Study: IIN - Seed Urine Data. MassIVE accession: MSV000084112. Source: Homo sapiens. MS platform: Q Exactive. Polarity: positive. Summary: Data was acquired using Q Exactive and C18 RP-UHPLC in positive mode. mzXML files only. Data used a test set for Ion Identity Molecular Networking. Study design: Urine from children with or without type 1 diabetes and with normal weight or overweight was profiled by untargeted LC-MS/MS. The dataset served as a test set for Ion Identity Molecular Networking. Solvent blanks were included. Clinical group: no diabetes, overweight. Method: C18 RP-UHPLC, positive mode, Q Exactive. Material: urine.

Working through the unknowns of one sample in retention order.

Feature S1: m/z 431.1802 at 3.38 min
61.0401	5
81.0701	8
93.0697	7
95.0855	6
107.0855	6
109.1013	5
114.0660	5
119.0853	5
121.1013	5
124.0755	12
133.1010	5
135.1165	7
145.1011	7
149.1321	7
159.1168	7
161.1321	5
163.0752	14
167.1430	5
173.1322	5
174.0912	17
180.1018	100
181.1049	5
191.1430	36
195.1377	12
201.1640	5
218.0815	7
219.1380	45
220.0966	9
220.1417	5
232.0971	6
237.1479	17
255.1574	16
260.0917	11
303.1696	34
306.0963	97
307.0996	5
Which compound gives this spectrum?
Tentative formulas, best first: C22H27N2O7+ (score 0.66, explains 95%). The first would be C22H26N2O7 as [M+H]+. Assuming C22H27N2O7+: assigned ions: 306.0963 C15H16NO6+, 303.1696 C17H23N2O3+, 260.0917 C14H14NO4+, 237.1479 C14H21O3+, 232.0971 C13H14NO3+, 220.0966 C12H14NO3+, 219.1380 C14H19O2+, 218.0815 C12H12NO3+, 201.1640 C15H21+, 195.1377 C12H19O2+, 191.1430 C13H19O+, 180.1018 C10H14NO2+, 174.0912 C11H12NO+, 173.1322 C13H17+, 167.1430 C11H19O+, 163.0752 C10H11O2+, 161.1321 C12H17+, 159.1168 C12H15+, 149.1321 C11H17+, 145.1011 C11H13+, 135.1165 C10H15+, 133.1010 C10H13+, 124.0755 C7H10NO+, 121.1013 C9H13+, 119.0853 C9H11+, 109.1013 C8H13+, 107.0855 C8H11+, 95.0855 C7H11+, 93.0697 C7H9+, 81.0701 C6H9+.

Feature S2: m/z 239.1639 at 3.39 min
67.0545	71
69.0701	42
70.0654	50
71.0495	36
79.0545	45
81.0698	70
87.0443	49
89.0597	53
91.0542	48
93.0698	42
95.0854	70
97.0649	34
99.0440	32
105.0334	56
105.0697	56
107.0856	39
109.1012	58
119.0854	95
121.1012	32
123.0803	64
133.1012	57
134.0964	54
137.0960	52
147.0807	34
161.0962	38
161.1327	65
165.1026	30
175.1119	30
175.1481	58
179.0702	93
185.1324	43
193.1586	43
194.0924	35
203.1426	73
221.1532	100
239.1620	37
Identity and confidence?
Neutral losses: H2O to 221.1532, 2 H2O to 203.1426, CH2O2 to 193.1586, CH2O2 + H2O to 175.1481. Fragments with one fitting formula: 165.1026 C9H13N2O+, 161.1327 C12H17+, 137.0960 C9H13O+, 133.1012 C10H13+, 123.0803 C8H11O+, 121.1012 C9H13+, 119.0854 C9H11+, 109.1012 C8H13+, 107.0856 C8H11+, 105.0697 C8H9+, 99.0440 C5H7O2+, 97.0649 C6H9O+, 95.0854 C7H11+, 93.0698 C7H9+, 91.0542 C7H7+, 89.0597 C4H9O2+, 87.0443 C4H7O2+, 81.0698 C6H9+, 79.0545 C6H7+, 71.0495 C4H7O+, 69.0701 C5H9+, 67.0545 C5H7+. Often a marker: 91.0542 (benzyl or tropylium), 89.0597 (polyethylene glycol unit); isomers are possible.

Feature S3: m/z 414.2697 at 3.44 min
59.0496	5	C3H7O+
69.0338	6	C4H5O+
81.0699	3
85.0284	8	C4H5O2+
85.0648	6	C5H9O+
87.0441	6	C4H7O2+
89.0595	3
93.0698	14	C7H9+
95.0855	6	C7H11+
103.0389	100	C4H7O3+
105.0698	3
107.0702	6	C4H11O3+
107.0854	9	C8H11+
109.1011	19	C8H13+
111.0805	7	C7H11O+
119.0704	6	C5H11O3+
119.0852	4
121.1011	8	C9H13+
123.0802	5	C8H11O+
123.1168	7	C9H15+
135.0803	9	C9H11O+
135.1167	25	C10H15+
136.1202	4
137.0960	8	C9H13O+
141.0179	3
145.1010	5	C11H13+
147.0650	32	C6H11O4+
149.0961	3
159.1167	5	C12H15+
161.1324	6	C12H17+
163.1118	7	C11H15O+
177.1639	4
201.1637	8	C15H21+
205.1069	9	C9H17O5+
219.1743	59	C15H23O+
220.1777	19
Annotation?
[M+NH4]+ of C18H36O9; best candidate, uncertain: CC(C)(C)OC(=O)COCCOCCOCCOCCOCCOCCO.
Possible structures for C18H36O9 [M+NH4]+ (probability): CC(C)(C)OC(=O)COCCOCCOCCOCCOCCOCCO (58%); something else (42%)

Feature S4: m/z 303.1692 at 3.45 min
60.0812	3
81.0700	4
85.0285	12	C4H5O2+
93.0697	3
105.0697	2
119.0852	3
124.0756	22	C7H10NO+
133.1007	3
135.1164	2
138.0911	3
161.0960	2
161.1324	3
180.1017	100	C10H14NO2+
181.1053	6
221.1536	2
265.1046	5
303.1653	4
What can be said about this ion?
Best ion formula, uncertain: C17H23N2O3+.

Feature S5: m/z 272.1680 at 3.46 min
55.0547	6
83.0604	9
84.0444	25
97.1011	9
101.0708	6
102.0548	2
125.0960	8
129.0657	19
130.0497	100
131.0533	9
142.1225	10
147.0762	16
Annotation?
Likely formula C13H22N2O4 ([M+H]+, ion C13H23N2O4+). What was isolated is the M+1 isotope of that ion.

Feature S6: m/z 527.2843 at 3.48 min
61.0400	12
81.0699	15	C6H9+
90.0549	15
95.0853	13	C7H11+
107.0853	13	C8H11+
114.0661	23
121.1012	10	C9H13+
131.0853	11	C10H11+
132.0766	87
133.1011	12	C10H13+
135.1166	10	C10H15+
141.0180	35	C6H5O4+
145.1008	18	C11H13+
147.1170	21	C11H15+
157.1013	15	C12H13+
159.1168	26	C12H15+
161.1327	12	C12H17+
169.1012	15	C13H13+
171.1170	19	C13H15+
173.1326	13	C13H17+
189.1275	11	C13H17O+
197.1320	33	C15H17+
211.1484	11	C16H19+
215.1431	13	C15H19O+
237.1625	10	C18H21+
239.1785	15	C18H23+
255.2103	92	C19H27+
267.2101	28	C20H27+
269.2249	18
273.2195	33
279.2101	76	C21H27+
285.2209	22	C20H29O+
297.2203	100	C21H29O+
298.2228	15
315.2318	48	C21H31O2+
350.2449	13	C21H34O4+•
What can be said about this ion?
Likely formula C27H42O10 ([M+H]+, ion C27H43O10+). Likely class: Steroids and steroid derivatives.

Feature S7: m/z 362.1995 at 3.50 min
67.0545	14	C5H7+
76.0395	16	C2H6NO2+
79.0542	9	C6H7+
81.0700	24	C6H9+
85.0284	23	C4H5O2+
91.0543	12	C7H7+
93.0699	23	C7H9+
95.0855	24	C7H11+
107.0854	24	C8H11+
109.1011	24	C8H13+
119.0854	21	C9H11+
121.1011	30	C9H13+
122.0270	15	C3H8NO2S+
123.1166	17	C9H15+
124.0756	13	C7H10NO+
131.0852	8	C10H11+
133.1010	9	C10H13+
135.0804	14	C9H11O+
135.1163	11	C10H15+
136.1118	10	C9H14N+
141.0182	11	C6H5O4+
149.0958	14	C10H13O+
153.0909	12	C9H13O2+
161.1331	12	C12H17+
163.1481	39	C12H19+
167.1065	11	C10H15O2+
177.1637	31	C13H21+
180.1019	78	C10H14NO2+
187.1480	24	C14H19+
205.1586	33	C14H21O+
221.1531	12	C14H21O2+
223.1692	100	C14H23O2+
251.2004	8	C16H27O2+
255.1412	23	C14H23O2S+
303.1695	17
344.1892	11	C17H30NO4S+ (H2O lost)
Best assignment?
Likely formula C17H31NO5S ([M+H]+, ion C17H32NO5S+).

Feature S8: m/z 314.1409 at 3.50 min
60.0811	4
61.0400	2
67.0546	2
71.0494	2
79.0544	4	C6H7+
81.0700	5	C6H9+
85.0284	100	C4H5O2+
85.0648	2
86.0316	3
91.0543	4	C7H7+
93.0698	5	C7H9+
95.0854	2
105.0699	4
107.0853	4
117.0698	4
119.0855	5	C9H11+
121.1007	3
127.0578	4
131.0856	6	C10H11+
133.1016	5	C10H13+
144.1017	3
145.1011	2
147.1169	3
149.0598	3
151.1117	3
153.0368	23	C8H9OS+
157.1011	2
159.1168	8	C12H15+
171.0473	46	C8H11O2S+
172.0513	3
173.1324	3
191.1071	2
193.1221	3
255.0682	31	C12H15O4S+ (C3H9N lost)
297.1497	3
314.1413	33	precursor
What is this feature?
Best ion formula, uncertain: C15H24NO4S+. A better scan would help confirm this.

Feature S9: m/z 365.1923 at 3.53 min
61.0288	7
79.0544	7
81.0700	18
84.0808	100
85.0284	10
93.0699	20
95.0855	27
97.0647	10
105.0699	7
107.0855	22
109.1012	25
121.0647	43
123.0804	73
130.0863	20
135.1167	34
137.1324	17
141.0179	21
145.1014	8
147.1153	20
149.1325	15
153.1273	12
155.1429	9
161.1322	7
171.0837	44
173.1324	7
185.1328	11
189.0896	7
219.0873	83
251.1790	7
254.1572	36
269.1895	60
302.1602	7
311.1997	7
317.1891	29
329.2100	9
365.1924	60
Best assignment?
Neutral losses: CH4S to 317.1891. Fragments with one fitting formula: 173.1324 C13H17+, 161.1322 C12H17+, 155.1429 C10H19O+, 153.1273 C10H17O+, 149.1325 C11H17+, 145.1014 C11H13+, 137.1324 C10H17+, 135.1167 C10H15+, 130.0863 C6H12NO2+, 123.0804 C8H11O+, 121.0647 C8H9O+, 109.1012 C8H13+, 107.0855 C8H11+, 105.0699 C8H9+, 97.0647 C6H9O+, 95.0855 C7H11+, 93.0699 C7H9+, 85.0284 C4H5O2+, 84.0808 C5H10N+, 81.0700 C6H9+, 79.0544 C6H7+, 61.0288 C2H5O2+. Often a marker: 84.0808 (lysine or pipecolate immonium); isomers are possible. Tentative formulas, best first: C16H33N2O3S2+ (score 0.14, explains 85%).

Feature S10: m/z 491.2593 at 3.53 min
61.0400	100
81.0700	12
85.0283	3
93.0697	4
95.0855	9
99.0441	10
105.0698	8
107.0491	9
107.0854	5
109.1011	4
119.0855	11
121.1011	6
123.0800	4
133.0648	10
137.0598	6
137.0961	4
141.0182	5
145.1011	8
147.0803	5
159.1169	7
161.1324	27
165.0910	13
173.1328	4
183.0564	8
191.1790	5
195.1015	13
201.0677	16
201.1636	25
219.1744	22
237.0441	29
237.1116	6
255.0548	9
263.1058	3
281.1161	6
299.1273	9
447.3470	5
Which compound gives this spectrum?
Fragments with one fitting formula: 161.1324 C12H17+, 159.1169 C12H15+, 145.1011 C11H13+, 121.1011 C9H13+, 119.0855 C9H11+, 107.0854 C8H11+, 107.0491 C7H7O+, 105.0698 C8H9+, 99.0441 C5H7O2+, 95.0855 C7H11+, 81.0700 C6H9+.

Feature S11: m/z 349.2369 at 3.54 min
67.0545	12	C5H7+
81.0701	25	C6H9+
84.0445	11
93.0698	12	C7H9+
95.0856	14	C7H11+
105.0698	10	C8H9+
107.0853	13	C8H11+
119.0852	15	C9H11+
121.1008	13	C9H13+
122.0268	13
130.0499	57
133.1010	9	C10H13+
137.1323	12	C10H17+
147.1167	26	C11H15+
149.1328	12	C11H17+
161.0961	21	C11H13O+
161.1326	12	C12H17+
162.0219	47
165.1270	16	C11H17O+
171.1170	12	C13H15+
175.1115	16	C12H15O+
183.1379	49	C11H19O2+
189.1271	14	C13H17O+
207.1375	11	C13H19O2+
225.1480	37	C13H21O3+
229.1426	11	C12H21O4+
243.1586	24	C13H23O4+
253.1425	12	C14H21O4+ (C7H12 lost)
253.1951	44	C19H25+ (C2H8O4 lost)
271.2052	68	C19H27O+ (C2H6O3 lost)
283.2051	13	C20H27O+ (CH6O3 lost)
295.2047	17	C21H27O+ (3 H2O lost)
313.2160	19	C21H29O2+ (2 H2O lost)
331.2263	100	C21H31O3+ (H2O lost)
332.2302	14
349.2385	21	precursor
Which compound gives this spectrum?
Likely formula C21H32O4 ([M+H]+, ion C21H33O4+).
Possible structures for C21H32O4 [M+H]+ (probability): Alfadolone, CC12CC(=O)C3C(CCC4CC(O)CCC43C)C1CCC2C(=O)CO (11%); CC(=O)C1(O)CCC2C3CCC4CC(O)CCC4(C)C3C(=O)CC21C (10%); something else (79%)

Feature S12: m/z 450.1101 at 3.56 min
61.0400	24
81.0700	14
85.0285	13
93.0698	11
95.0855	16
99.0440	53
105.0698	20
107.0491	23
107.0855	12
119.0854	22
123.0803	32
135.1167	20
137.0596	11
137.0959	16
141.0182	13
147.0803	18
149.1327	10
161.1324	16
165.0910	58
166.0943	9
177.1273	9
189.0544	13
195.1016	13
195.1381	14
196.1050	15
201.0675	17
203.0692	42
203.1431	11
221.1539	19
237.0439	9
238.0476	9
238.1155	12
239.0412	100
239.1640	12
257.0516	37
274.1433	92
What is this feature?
Fragments with one fitting formula: 161.1324 C12H17+, 149.1327 C11H17+, 141.0182 C6H5O4+, 137.0959 C9H13O+, 135.1167 C10H15+, 123.0803 C8H11O+, 119.0854 C9H11+, 107.0855 C8H11+, 107.0491 C7H7O+, 105.0698 C8H9+, 99.0440 C5H7O2+, 95.0855 C7H11+, 93.0698 C7H9+, 85.0285 C4H5O2+, 81.0700 C6H9+.

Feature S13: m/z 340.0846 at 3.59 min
70.0653	3
72.0810	10	C4H10N+
85.0284	3
98.0601	7	C5H8NO+
114.0661	2
123.0438	10	C7H7O2+
133.0649	3
137.0834	2
138.0914	9	C8H12NO+
147.0436	3
161.0597	8	C10H9O2+
171.0437	3
189.0545	57	C11H9O3+
190.0590	4
260.1277	100	C15H18NO3+ (SO3 lost)
261.1303	8
340.0854	16	precursor
Annotation?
Best ion formula, uncertain: C15H18NO6S+. A better scan would help confirm this.

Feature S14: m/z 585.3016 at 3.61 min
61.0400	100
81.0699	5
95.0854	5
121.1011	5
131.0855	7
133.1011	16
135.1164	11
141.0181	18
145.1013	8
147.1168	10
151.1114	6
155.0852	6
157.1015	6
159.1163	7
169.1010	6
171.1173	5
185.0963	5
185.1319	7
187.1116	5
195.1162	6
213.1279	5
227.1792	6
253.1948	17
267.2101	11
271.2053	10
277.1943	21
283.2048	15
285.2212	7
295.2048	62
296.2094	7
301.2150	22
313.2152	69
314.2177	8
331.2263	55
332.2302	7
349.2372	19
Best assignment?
Fragments with one fitting formula: 171.1173 C13H15+, 169.1010 C13H13+, 159.1163 C12H15+, 157.1015 C12H13+, 155.0852 C12H11+, 147.1168 C11H15+, 145.1013 C11H13+, 135.1164 C10H15+, 133.1011 C10H13+, 131.0855 C10H11+, 95.0854 C7H11+, 81.0699 C6H9+. Tentative formulas, best first: C28H45N2O11+ (score 0.16, explains 97%).

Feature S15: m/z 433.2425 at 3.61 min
67.0546	4	C5H7+
69.0702	7	C5H9+
71.0494	4	C4H7O+
79.0543	5	C6H7+
81.0700	26	C6H9+
85.0285	7	C4H5O2+
91.0542	13	C7H7+
93.0699	12	C7H9+
95.0855	10	C7H11+
105.0698	21	C8H9+
107.0492	6	C7H7O+
107.0854	13	C8H11+
109.1010	9	C8H13+
112.0756	5
114.0662	5
119.0855	23	C9H11+
121.1013	5	C9H13+
123.0806	4	C8H11O+
123.1168	7	C9H15+
131.0853	10	C10H11+
133.1011	100	C10H13+
134.1046	7
135.1167	23	C10H15+
147.0803	4
147.1168	27	C11H15+
161.1328	9	C12H17+
173.0596	71	C11H9O2+
175.1122	7	C12H15O+
175.1481	7	C13H19+
179.1067	4	C11H15O2+
193.1224	4
203.1432	10	C14H19O+
203.1792	11	C15H23+
221.1540	12	C14H21O2+
257.1157	7
258.1485	80
What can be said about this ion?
Best ion formula, uncertain: C21H37O9+.
